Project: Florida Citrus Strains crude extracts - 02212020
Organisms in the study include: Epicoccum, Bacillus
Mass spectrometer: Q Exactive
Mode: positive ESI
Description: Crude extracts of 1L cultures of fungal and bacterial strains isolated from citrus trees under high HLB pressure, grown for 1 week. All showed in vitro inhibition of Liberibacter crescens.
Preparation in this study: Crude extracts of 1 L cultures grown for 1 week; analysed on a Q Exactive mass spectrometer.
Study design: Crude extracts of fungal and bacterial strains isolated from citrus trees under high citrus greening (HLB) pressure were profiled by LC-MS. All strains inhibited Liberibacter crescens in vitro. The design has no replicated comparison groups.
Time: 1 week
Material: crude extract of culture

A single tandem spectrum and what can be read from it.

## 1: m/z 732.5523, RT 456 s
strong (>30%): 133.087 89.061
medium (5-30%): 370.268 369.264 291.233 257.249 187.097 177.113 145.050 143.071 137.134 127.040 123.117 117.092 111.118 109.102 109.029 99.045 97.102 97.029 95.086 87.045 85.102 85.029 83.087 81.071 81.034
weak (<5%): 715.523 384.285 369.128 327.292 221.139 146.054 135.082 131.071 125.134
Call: Small ions: 143.071 C7H11O3+, 137.134 C10H17+, 133.087 C6H13O3+, 127.040 C6H7O3+, 123.117 C9H15+, 117.092 C6H13O2+, 111.118 C8H15+, 109.102 C8H13+, 109.029 C6H5O2+, 99.045 C5H7O2+, 97.102 C7H13+, 97.029 C5H5O2+, 95.086 C7H11+, 89.061 C4H9O2+, 87.045 C4H7O2+, 85.102 C6H13+, 85.029 C4H5O2+, 83.087 C6H11+, 81.071 C6H9+, 81.034 C5H5O+. Possible markers: 133.087 (polyethylene glycol unit), 89.061 (polyethylene glycol unit).
